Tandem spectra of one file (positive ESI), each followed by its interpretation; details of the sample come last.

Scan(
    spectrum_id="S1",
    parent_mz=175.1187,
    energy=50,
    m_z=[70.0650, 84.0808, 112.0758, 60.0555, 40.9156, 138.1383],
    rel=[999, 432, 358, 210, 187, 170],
    ion=["C4H8N+", "C5H10N+ (loss of CH5N3O2)", "", "", "", ""]
)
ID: Likely Arginine, NC(N)=NCCCC(N)C(=O)O (C6H14N4O2, [M+H]+). Confidence 0.73. The spectrum may be mixed. tR 18.5 min.
Structure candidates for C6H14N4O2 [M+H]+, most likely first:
Arginine, NC(N)=NCCCC(N)C(=O)O (0.73)
none of these (0.27)

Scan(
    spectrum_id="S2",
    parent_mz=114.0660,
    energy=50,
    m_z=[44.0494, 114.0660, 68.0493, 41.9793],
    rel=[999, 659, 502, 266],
    ion=["C2H6N+ (loss of C2H2N2O)", "precursor", "", ""]
)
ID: Ion C4H8N3O+, likely [M+H]+ of C4H7N3O; structure open. Confidence 0.87. The spectrum may be mixed. tR 18.5 min.
Structure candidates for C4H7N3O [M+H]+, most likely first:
Creatinine, CN1CC(=O)NC1=N (0.34)
none of these (0.66)

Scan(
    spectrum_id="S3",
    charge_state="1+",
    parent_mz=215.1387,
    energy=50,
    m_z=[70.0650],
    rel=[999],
    ion=["C4H8N+"]
)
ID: [M+H]+ of C10H18N2O3; probably H-Pro-Val-OH, CC(C)C(NC(=O)C1CCCN1)C(=O)O or a near isomer. Confidence 0.78. tR 18.6 min.
Structure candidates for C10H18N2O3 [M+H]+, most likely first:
H-Pro-Val-OH, CC(C)C(NC(=O)C1CCCN1)C(=O)O (0.78)
none of these (0.22)

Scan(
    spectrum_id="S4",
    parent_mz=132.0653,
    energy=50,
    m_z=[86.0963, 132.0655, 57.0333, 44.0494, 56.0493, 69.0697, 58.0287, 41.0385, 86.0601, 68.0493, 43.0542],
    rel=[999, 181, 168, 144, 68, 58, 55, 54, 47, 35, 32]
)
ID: Composition C5H10NO3+; not identified further. Much of the strong signal is not assigned to this ion. The spectrum may be mixed. tR 18.6 min.

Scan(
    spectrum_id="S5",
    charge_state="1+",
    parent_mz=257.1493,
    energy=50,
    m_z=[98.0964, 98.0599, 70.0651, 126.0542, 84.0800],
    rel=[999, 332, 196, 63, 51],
    ion=["C6H12N+", "C5H8NO+", "C4H8N+", "C6H8NO2+", "C5H10N+"]
)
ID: Ion C12H21N2O4+, likely [M+H]+ of C12H20N2O4; structure open. Class: Carboxylic acids and derivatives. Confidence 0.76. tR 18.6 min.
Structure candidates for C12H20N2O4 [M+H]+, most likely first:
CCC(C)C(NC(=O)CN1CCCC1=O)C(=O)O (0.10)
CC(C)CC(NC(=O)C1CCCN1C=O)C(=O)O (in silico) (0.06)
CCC(C)C(NC(=O)C1CCCN1C=O)C(=O)O (in silico) (0.05)
CC(C)CC(NC(=O)CN1CCCC1=O)C(=O)O (0.03)
none of these (0.76)

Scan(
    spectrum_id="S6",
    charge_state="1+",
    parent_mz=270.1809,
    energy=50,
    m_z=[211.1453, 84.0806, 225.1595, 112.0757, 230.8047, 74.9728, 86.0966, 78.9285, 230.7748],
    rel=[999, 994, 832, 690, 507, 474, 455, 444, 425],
    ion=["", "C5H10N+", "C12H21N2O2+ (loss of CH3NO)", "C6H10NO+", "", "", "C5H12N+", "", ""]
)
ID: Composition C13H24N3O3+; not identified further. A better scan would help confirm this. Confidence 0.92. tR 18.6 min.

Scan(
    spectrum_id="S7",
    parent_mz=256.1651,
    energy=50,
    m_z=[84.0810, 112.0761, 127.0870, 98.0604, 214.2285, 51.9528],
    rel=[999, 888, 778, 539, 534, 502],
    ion=["C5H10N+", "C6H10NO+", "C6H11N2O+", "C5H8NO+", "", ""]
)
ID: Ion C12H22N3O3+, likely [M+H]+ of C12H21N3O3; structure open. Confidence 0.80. tR 18.6 min.

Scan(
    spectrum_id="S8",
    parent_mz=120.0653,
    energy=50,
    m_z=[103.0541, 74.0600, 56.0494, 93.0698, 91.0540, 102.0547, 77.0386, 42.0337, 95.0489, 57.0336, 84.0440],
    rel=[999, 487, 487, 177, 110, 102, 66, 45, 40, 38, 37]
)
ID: Composition C4H10NO3+; not identified further. tR 18.6 min.

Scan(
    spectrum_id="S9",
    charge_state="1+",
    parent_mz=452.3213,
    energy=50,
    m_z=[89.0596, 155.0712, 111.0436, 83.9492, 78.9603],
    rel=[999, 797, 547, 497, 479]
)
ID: Tentative composition C22H46NO8+. tR 18.6 min.

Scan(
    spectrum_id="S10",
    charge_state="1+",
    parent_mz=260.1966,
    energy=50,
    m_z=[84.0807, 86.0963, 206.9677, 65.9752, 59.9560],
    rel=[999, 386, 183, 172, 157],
    ion=["C5H10N+", "C5H12N+", "", "", ""]
)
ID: [M+H]+ of C12H25N3O3; probably H-Lys-Leu-OH, CC(C)CC(NC(=O)C(N)CCCCN)C(=O)O or a near isomer. Confidence 0.71. tR 18.6 min.
Structure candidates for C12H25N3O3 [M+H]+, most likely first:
H-Lys-Leu-OH, CC(C)CC(NC(=O)C(N)CCCCN)C(=O)O (0.29)
none of these (0.71)

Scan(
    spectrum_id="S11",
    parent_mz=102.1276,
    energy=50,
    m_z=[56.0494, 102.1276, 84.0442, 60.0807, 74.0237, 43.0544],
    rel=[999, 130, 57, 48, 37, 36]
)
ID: Composition C6H16N+; not identified further. The spectrum may be mixed. tR 18.6 min.

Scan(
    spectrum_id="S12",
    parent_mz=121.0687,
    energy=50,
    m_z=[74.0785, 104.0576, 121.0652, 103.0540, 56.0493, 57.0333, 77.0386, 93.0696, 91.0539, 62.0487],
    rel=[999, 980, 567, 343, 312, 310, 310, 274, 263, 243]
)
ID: Composition C4H10NO3+; not identified further. The selected precursor is its M+1 isotope peak. The spectrum may be mixed. tR 18.6 min.

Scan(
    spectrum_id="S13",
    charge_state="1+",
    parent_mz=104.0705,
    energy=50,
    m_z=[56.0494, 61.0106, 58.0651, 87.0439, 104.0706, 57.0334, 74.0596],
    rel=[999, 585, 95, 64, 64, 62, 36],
    ion=["C3H6N+ (loss of CH4O2)", "", "C3H8N+ (loss of CH2O2)", "C4H7O2+ (loss of NH3)", "precursor", "C3H5O+ (loss of CH5NO)", ""]
)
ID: Ion C4H10NO2+, likely [M+H]+ of C4H9NO2; structure open. Confidence 0.86. tR 18.6 min.
Structure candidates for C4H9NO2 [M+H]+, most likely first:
(3-aminooxetan-3-yl)methanol, NC1(CO)COC1 (0.11)
none of these (0.89)

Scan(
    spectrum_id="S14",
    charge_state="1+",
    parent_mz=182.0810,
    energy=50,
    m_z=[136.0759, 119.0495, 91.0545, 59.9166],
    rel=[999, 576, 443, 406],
    ion=["C8H10NO+ (loss of CH2O2)", "C8H7O+ (loss of CH5NO2)", "C7H7+ (loss of C2H5NO3)", ""]
)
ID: Ion C9H12NO3+, likely [M+H]+ of C9H11NO3; structure open. Confidence 0.84. tR 18.6 min.
Structure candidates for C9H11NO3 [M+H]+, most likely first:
3-Hydroxyphenylalanine, NC(Cc1cccc(O)c1)C(=O)O (0.30)
o-Tyrosine, NC(Cc1ccccc1O)C(=O)O (0.04)
none of these (0.66)

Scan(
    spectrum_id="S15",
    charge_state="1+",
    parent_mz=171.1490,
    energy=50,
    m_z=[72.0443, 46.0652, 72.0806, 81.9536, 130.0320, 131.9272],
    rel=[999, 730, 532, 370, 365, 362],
    ion=["C3H6NO+ (loss of C6H13N)", "C2H8N+", "C4H10N+ (loss of C5H9NO)", "", "", ""]
)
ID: Tentative composition C9H19N2O+. Confidence 0.90. tR 18.6 min.

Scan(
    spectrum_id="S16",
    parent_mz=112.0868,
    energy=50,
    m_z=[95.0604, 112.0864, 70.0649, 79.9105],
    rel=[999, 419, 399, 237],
    ion=["C5H7N2+ (loss of NH3)", "precursor", "C4H8N+ (loss of CH2N2)", ""]
)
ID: Ion C5H10N3+, likely [M+H]+ of C5H9N3; structure open. Confidence 0.83. tR 18.6 min.
Structure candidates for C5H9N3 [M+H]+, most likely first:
Betazole, NCCc1ccn[nH]1 (0.14)
none of these (0.86)

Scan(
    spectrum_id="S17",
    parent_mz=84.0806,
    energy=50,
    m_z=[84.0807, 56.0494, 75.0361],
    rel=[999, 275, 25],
    ion=["precursor", "C3H6N+ (loss of C2H4)", ""]
)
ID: Ion C5H10N+, likely [M+H]+ of C5H9N; structure open. A better scan would help confirm this. Confidence 0.82. tR 18.6 min.
Structure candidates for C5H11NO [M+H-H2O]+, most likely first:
Prolinol, OCC1CCCN1 (0.17)
none of these (0.83)

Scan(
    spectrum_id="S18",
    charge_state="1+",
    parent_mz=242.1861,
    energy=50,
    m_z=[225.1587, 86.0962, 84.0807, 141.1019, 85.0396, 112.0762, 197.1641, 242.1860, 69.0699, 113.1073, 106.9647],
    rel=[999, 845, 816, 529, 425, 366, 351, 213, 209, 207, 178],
    ion=["C12H21N2O2+ (loss of NH3)", "C5H12N+", "C5H10N+", "C7H13N2O+", "C3H5N2O+", "C6H10NO+", "C11H21N2O+ (loss of CH3NO)", "precursor", "C5H9+", "C6H13N2+", ""]
)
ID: Ion C12H24N3O2+, likely [M+H]+ of C12H23N3O2; structure open. Confidence 0.74. tR 18.6 min.
Structure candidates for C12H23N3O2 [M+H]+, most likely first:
3-(4-aminobutyl)-6-(2-methylpropyl)piperazine-2,5-dione, CC(C)CC1NC(=O)C(CCCCN)NC1=O (0.34)
3-(4-aminobutyl)-6-[(2S)-butan-2-yl]piperazine-2,5-dione, CCC(C)C1NC(=O)C(CCCCN)NC1=O (in silico) (0.12)
none of these (0.54)

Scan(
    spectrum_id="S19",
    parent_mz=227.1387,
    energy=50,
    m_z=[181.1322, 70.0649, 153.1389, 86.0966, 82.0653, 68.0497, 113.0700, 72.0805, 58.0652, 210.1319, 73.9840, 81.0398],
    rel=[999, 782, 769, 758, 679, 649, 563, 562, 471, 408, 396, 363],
    ion=["", "C4H8N+", "C9H17N2+ (loss of C2H2O3)", "C5H12N+", "C5H8N+", "C4H6N+", "C5H9N2O+", "C4H10N+", "C3H8N+", "", "", ""]
)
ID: Ion C11H19N2O3+, likely [M+H]+ of C11H18N2O3; structure open. Confidence 0.95. tR 18.6 min.
Structure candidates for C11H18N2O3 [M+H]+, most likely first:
cyclo(L-Leu-L-4-Hyp), CC(C)CC1NC(=O)C2CC(O)CN2C1=O (0.12)
CC(C)CC1NC(=O)C2C(O)CCN2C1=O (0.10)
CCC(C)C1NC(=O)C2C(O)CCN2C1=O (0.07)
CCC(C)C1NC(=O)C2CCC(O)N2C1=O (0.04)
Staphyloamide A, CCC(C)C1NC(=O)C2(O)CCCN2C1=O (0.04)
none of these (0.63)

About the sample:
Organism: Escherichia coli
Mass spectrometer: Thermo Orbitrap Exploris 240
Sample metadata: time: 2 h; strain: clinical isolate; material: culture supernatant; dose: 4x MIC
Dataset: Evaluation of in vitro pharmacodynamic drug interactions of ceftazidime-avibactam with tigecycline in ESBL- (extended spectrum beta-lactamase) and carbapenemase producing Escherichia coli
